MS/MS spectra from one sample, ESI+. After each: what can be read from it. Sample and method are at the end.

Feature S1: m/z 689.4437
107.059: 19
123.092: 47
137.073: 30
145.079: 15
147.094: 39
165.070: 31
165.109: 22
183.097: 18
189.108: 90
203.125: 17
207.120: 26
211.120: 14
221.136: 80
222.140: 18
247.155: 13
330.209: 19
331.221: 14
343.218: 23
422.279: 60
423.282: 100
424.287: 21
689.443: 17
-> Low-mass fragments fit 123.092 C7H11N2+. Observed at 4.5 min.

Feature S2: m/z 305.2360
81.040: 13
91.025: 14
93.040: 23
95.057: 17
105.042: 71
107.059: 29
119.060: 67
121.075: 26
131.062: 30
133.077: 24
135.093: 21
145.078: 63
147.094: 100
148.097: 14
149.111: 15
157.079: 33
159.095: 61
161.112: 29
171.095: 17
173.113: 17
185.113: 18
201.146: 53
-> Unassigned. Observed at 4.2 min.

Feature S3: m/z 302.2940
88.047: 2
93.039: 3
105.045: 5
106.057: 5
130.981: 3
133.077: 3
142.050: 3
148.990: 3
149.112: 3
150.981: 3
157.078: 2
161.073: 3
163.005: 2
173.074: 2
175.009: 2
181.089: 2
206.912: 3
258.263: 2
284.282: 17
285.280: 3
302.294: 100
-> Neutral losses: H2O to 284.282. Observed at 4.4 min.

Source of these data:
Organism listed for the study: Rivulariaceae
MS platform: maXis
Preparation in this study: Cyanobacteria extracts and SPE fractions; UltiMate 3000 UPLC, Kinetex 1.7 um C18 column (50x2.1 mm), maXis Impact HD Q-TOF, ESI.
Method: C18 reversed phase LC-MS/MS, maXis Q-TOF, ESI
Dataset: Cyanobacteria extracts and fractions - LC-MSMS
Tags: Rivulariaceae, Cyanobacteria
